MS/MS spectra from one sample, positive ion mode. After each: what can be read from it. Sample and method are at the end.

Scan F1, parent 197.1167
51.0226 55 C4H3+
53.0375 41 C4H5+
65.0376 39 C5H5+
66.0407 19
77.0382 100 C6H5+
78.0424 15
79.0527 20 C6H7+
91.0535 74 C7H7+
92.0562 30
103.0525 14 C8H7+
Result: C11H17O3+; most likely C11H16O3 as [M+H]+. No structure assigned. (p = 0.83). RT = 1.4 min

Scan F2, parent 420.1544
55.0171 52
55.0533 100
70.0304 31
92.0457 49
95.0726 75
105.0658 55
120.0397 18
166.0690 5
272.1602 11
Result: By mass alone: 55.0533 C4H7+, 55.0171 C3H3O+. RT = 1.4 min

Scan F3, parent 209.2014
53.0376 26 C4H5+
54.0421 3
55.0534 100 C4H7+
68.9769 6
79.0522 17
114.0435 6
164.0647 28
Result: Ion formula C13H25N2+; adduct and structure open. This scan alone may not settle the call. (p = 0.97). RT = 1.5 min.
Chance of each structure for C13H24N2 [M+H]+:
- N,N'-dicyclohexylmethanimidamide, C(=NC1CCCCC1)NC1CCCCC1: 0.11
- other: 0.89

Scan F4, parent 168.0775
51.0236 18 C4H3+
52.9999 9
53.0380 13 C4H5+
62.0131 9
63.0232 100 C5H3+
64.0293 21
74.0133 9
89.0385 11
125.0370 9
128.0577 11
Result: Ion formula probably C7H10N3O2+. This scan alone may not settle the call. (p = 0.76). RT = 1.6 min.
Chance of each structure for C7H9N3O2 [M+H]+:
- (4-methyl-3-nitrophenyl)hydrazine, Cc1ccc(NN)cc1[N+](=O)[O-]: 0.04
- N-amino-N-benzylnitramide, NN(Cc1ccccc1)[N+](=O)[O-]: 0.03
- prop-2-ynyl 2-azidobutanoate, C#CCOC(=O)C(CC)N=[N+]=[N-]: 0.03
- other: 0.90

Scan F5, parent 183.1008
50.0143 71
51.0224 100 C4H3+
53.0375 25 C4H5+
63.0227 69 C5H3+
65.0379 68 C5H5+
68.9813 21
77.0377 93 C6H5+
81.9861 42
119.0420 30
140.0612 22
Result: C10H15O3+; most likely C10H14O3 as [M+H]+. No structure assigned. (p = 0.88). RT = 1.6 min

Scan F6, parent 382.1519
55.0175 13 C3H3O+
91.0536 14 C7H7+
107.0357 29 C4H3N4+
109.0496 13
119.0347 12
134.0452 100
136.0605 27
167.0237 20
182.0470 15
194.0446 13
Result: [M+H]+ of C16H23N5O4S; best candidate, uncertain: CSc1nc(NCC=C(C)C)c2ncn(C3OC(CO)C(O)C3O)c2n1. Likely class: Purine nucleosides. (p = 0.58). RT = 1.6 min.
Chance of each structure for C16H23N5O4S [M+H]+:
- CSc1nc(NCC=C(C)C)c2ncn(C3OC(CO)C(O)C3O)c2n1: 0.58
- other: 0.42

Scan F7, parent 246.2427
55.0533 100 C4H7+
57.0698 27 C4H9+
59.0719 57
75.0635 32
117.0552 34
159.0645 18
Result: Ion formula probably C14H32NO2+. This scan alone may not settle the call. (p = 0.80). RT = 1.6 min.
Chance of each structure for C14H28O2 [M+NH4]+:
- Ethyl dodecanoate, CCCCCCCCCCCC(=O)OCC: 0.06
- pentyl 7-methyloctanoate, CCCCCOC(=O)CCCCCC(C)C: 0.04
- 3-methylbutyl 7-methyloctanoate, CC(C)CCCCCC(=O)OCCC(C)C: 0.03
- other: 0.87

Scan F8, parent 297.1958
57.0677 25
65.0388 44 C5H5+
77.0388 55 C6H5+
78.0440 25
80.0499 59 C5H6N+
91.0530 100 C7H7+
143.0733 31
154.0625 25
166.0662 29 C12H8N+
167.0725 83
Result: C19H25N2O+; most likely C19H24N2O as [M+H]+. No structure assigned. (p = 0.89). RT = 1.6 min

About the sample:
Organism or sample type: Antarctic bacteria
Instrument: Agilent QTOF
Medium: CGA
Project: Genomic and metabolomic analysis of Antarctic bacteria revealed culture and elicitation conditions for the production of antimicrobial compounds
